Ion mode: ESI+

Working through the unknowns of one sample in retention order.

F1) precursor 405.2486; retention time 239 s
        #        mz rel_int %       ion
        1   97.1014        20  C7H13+
        2  125.0944        26
        3  171.1002        34 C9H15O3+
        4  189.1127        28
        5  217.1429        83 C11H21O4+
        6  227.1291        29
        7  245.1374        94 C12H21O5+
        8  369.2244        28 C20H33O6+ (loss of 2 H2O)
        9  387.2386       100
       10  388.2390        23
Interpretation: Ion formula probably C20H37O8+. A better scan would help confirm this. Confidence 0.79.

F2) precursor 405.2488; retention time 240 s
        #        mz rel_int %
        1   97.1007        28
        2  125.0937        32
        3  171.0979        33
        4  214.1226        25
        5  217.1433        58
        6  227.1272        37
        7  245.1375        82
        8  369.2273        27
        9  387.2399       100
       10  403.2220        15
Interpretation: Ion formula probably C20H37O8+. A better scan would help confirm this.

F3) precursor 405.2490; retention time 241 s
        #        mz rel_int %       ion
        1  125.0951        15 C8H13O+
        2  171.1007        15 C9H15O3+
        3  189.1133        11
        4  214.1195        68
        5  217.1430        17 C11H21O4+
        6  227.1267        19 C12H19O4+
        7  245.1374        29 C12H21O5+
        8  369.2275        20 C20H33O6+ (loss of 2 H2O)
        9  387.2379       100 C20H35O7+ (loss of H2O)
       10  388.2415        15
Interpretation: Ion formula probably C20H37O8+. A better scan would help confirm this. Confidence 0.78.

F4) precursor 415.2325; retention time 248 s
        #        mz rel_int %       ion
        1   83.0869         4
        2   97.0999         6  C7H13+
        3  107.0849         4  C8H11+
        4  125.0950        12 C8H13O+
        5  143.1077         1
        6  171.1006        14 C9H15O3+
        7  189.1133         6
        8  227.1291        14
        9  397.2200         8 C21H33O7+ (loss of H2O)
       10  415.2322       100 C21H35O8+ precursor
Interpretation: Ion formula probably C21H35O8+.

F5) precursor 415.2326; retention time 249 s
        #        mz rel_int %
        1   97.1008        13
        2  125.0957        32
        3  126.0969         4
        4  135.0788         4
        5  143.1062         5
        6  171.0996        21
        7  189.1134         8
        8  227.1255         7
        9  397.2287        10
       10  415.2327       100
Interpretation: Ion formula probably C21H35O8+. A better scan would help confirm this.

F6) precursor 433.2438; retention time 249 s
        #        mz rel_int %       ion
        1   97.1011         9  C7H13+
        2  125.0961        19 C8H13O+
        3  171.1013        21 C9H15O3+
        4  189.1137         9
        5  227.1282        63
        6  245.1383       100 C12H21O5+
        7  246.1404        10
        8  397.2195        17 C21H33O7+ (loss of 2 H2O)
        9  415.2336        43
       10  416.2380         8
Interpretation: Ion formula probably C21H37O9+. A better scan would help confirm this. Confidence 0.74.

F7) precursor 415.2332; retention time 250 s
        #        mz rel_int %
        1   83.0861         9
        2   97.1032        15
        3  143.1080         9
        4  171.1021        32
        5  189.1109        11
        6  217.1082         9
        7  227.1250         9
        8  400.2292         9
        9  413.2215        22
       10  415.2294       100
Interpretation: Ion formula probably C21H35O8+. A better scan would help confirm this.

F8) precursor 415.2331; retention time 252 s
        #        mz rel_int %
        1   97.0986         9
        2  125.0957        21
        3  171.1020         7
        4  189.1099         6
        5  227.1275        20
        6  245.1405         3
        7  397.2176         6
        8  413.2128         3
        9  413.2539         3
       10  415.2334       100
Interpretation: The ion is C21H35O8+. Another ion of the same compound would help confirm this.

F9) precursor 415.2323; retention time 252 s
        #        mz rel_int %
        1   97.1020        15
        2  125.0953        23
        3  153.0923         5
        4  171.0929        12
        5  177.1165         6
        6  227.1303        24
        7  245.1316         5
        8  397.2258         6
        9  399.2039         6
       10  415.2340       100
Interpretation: No confident formula. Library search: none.

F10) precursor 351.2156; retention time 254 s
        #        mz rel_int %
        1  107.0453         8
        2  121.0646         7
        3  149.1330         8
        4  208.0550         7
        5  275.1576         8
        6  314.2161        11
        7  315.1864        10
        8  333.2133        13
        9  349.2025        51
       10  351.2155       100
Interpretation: Ion formula probably C20H31O5+. A better scan would help confirm this.

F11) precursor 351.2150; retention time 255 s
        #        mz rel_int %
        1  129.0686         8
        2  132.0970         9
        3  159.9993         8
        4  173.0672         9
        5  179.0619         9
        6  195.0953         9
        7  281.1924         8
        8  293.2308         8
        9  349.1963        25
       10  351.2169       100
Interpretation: Ion formula probably C20H31O5+. A better scan would help confirm this.

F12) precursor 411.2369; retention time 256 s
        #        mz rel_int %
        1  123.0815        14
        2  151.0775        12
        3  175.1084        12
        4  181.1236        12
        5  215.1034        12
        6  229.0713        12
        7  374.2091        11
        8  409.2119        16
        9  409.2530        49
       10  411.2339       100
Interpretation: Ion formula probably C22H35O7+. A better scan would help confirm this.

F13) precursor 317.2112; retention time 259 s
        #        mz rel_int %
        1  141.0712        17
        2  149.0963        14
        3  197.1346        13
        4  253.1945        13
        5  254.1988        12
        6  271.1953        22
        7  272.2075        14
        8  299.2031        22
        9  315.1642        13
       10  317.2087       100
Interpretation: Ion formula probably C20H29O3+.

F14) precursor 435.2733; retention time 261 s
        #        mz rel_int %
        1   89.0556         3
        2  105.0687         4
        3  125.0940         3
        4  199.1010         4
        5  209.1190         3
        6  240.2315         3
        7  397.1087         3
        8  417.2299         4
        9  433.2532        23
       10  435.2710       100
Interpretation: Ion formula probably C23H40NaO6+. A better scan would help confirm this.

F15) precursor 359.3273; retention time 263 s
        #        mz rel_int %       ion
        1  240.2316       100 C15H30NO+
        2  241.2330        20
        3  359.3271        48 C20H43N2O3+ precursor
Interpretation: [M]+ of C20H43N2O3; a weak lead is CCCCCCCCCCCC(=O)NCCC[N+](C)(C)CC(O)CO or something close to it. Class: Fatty Acyls. A better scan would help confirm this. Confidence 0.69.
Candidates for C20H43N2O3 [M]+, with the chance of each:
  CCCCCCCCCCCC(=O)NCCC[N+](C)(C)CC(O)CO, p=0.69
  none of these, p=0.31

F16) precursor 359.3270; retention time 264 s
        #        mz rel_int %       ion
        1  240.2321       100 C15H30NO+
        2  241.2357        16
        3  359.3269        72 C20H43N2O3+ precursor
Interpretation: [M]+ of C20H43N2O3; probably CCCCCCCCCCCC(=O)NCCC[N+](C)(C)CC(O)CO or a near isomer. Class: Fatty Acyls. Confidence 0.74.
Candidates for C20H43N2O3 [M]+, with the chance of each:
  CCCCCCCCCCCC(=O)NCCC[N+](C)(C)CC(O)CO, p=0.74
  none of these, p=0.26

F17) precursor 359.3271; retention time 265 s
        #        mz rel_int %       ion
        1  120.1011         4
        2  240.2321       100 C15H30NO+
        3  241.2352        17
        4  359.3264        72 C20H43N2O3+ precursor
Interpretation: [M]+ of C20H43N2O3; probably CCCCCCCCCCCC(=O)NCCC[N+](C)(C)CC(O)CO or a near isomer. Class: Fatty Acyls. Confidence 0.74.
Candidates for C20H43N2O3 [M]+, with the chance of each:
  CCCCCCCCCCCC(=O)NCCC[N+](C)(C)CC(O)CO, p=0.74
  none of these, p=0.26

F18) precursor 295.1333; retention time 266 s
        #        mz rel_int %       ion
        1   99.0489         3
        2   99.0813         4
        3  155.0832         5
        4  181.0638         3
        5  182.0720         5
        6  183.0786         4
        7  211.0755       100 C14H11O2+ (loss of C5H8O)
        8  212.0792        17
        9  293.1701         4
       10  295.1332        11 C19H19O3+ precursor
Interpretation: Ion formula probably C19H19O3+. A better scan would help confirm this. Confidence 0.85.

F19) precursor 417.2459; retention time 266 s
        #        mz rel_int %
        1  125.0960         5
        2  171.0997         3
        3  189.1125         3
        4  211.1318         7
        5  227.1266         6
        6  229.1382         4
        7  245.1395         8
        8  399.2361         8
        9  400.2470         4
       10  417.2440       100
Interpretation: By mass alone: 125.0960 C8H13O+. No confident formula. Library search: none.

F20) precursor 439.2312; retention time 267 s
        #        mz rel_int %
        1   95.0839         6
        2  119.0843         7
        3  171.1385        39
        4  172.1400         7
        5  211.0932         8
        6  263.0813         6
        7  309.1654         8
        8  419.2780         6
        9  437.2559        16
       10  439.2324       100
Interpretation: No confident formula. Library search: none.

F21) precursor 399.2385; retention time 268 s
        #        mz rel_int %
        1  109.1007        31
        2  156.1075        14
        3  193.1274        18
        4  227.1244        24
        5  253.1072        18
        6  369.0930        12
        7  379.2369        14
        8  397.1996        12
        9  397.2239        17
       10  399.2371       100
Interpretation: Ion formula probably C21H35O7+. A better scan would help confirm this.

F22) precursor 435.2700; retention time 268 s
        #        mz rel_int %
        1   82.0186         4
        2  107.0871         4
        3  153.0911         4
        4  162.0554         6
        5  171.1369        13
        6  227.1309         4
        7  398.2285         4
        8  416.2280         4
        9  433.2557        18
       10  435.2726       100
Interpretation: Ion formula probably C23H40NaO6+. A better scan would help confirm this.

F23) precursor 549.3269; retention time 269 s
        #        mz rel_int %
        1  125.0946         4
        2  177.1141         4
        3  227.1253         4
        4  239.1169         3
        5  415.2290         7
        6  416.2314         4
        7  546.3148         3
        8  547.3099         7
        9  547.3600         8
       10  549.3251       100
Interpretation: No confident formula. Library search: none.

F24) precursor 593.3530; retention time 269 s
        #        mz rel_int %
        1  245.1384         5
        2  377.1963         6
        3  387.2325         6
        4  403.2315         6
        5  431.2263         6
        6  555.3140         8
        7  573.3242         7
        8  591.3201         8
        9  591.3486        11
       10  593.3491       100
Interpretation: No confident formula. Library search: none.

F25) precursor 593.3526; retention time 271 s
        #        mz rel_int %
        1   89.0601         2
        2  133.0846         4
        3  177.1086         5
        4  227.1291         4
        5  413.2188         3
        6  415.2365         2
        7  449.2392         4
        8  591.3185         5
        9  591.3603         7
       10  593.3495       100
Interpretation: By mass alone: 89.0601 C4H9O2+. Often a marker: 89.0601 (polyethylene glycol unit); isomers are possible. No confident formula. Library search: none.

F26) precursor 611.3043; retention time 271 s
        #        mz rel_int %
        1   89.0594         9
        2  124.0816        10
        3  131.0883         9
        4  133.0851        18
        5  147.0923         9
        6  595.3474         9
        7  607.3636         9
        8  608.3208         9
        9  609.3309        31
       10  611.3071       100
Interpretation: By mass alone: 89.0594 C4H9O2+. Often a marker: 89.0594 (polyethylene glycol unit); isomers are possible. No confident formula. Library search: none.

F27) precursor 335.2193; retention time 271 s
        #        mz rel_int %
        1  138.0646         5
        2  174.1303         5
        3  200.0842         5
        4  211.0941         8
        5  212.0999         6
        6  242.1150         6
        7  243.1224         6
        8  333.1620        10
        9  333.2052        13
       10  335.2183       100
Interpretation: Ion formula probably C18H32NaO4+. A better scan would help confirm this.

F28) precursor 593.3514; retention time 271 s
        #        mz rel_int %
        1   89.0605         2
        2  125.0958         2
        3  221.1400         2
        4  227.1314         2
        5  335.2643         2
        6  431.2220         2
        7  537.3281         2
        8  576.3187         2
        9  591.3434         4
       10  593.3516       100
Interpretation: By mass alone: 125.0958 C8H13O+. No confident formula. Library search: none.

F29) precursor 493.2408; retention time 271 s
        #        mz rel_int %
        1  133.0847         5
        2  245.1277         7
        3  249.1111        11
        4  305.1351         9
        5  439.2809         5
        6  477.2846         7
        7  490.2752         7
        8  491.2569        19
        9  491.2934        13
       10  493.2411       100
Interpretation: Ion formula probably C24H38NaO9+. Another ion of the same compound would help confirm this.

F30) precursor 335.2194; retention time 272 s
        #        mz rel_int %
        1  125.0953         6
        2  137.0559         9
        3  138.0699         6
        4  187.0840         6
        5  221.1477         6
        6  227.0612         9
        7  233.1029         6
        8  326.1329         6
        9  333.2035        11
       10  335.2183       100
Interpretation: Ion formula probably C18H32NaO4+. A better scan would help confirm this.

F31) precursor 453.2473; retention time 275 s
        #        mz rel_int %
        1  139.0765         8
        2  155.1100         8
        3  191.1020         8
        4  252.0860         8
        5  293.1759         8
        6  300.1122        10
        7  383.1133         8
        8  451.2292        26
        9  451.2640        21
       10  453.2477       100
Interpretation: No confident formula. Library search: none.

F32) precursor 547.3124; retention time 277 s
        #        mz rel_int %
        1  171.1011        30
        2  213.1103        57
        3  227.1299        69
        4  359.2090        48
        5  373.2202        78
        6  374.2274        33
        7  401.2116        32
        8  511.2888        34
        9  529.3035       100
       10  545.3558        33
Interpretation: Losses from the precursor: 2 H2O to 511.2888. By mass alone: 171.1011 C9H15O3+. No confident formula. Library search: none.

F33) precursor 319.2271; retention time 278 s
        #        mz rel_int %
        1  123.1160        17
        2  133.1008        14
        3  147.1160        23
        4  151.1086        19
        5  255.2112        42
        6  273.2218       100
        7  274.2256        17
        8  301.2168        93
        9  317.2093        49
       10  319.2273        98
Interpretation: The ion is C20H31O3+. A better scan would help confirm this.

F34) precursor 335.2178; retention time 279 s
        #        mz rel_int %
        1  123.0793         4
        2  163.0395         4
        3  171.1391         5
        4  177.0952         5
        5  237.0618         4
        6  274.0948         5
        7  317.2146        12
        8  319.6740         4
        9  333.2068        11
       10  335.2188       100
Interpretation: Ion formula probably C18H32NaO4+. A better scan would help confirm this.
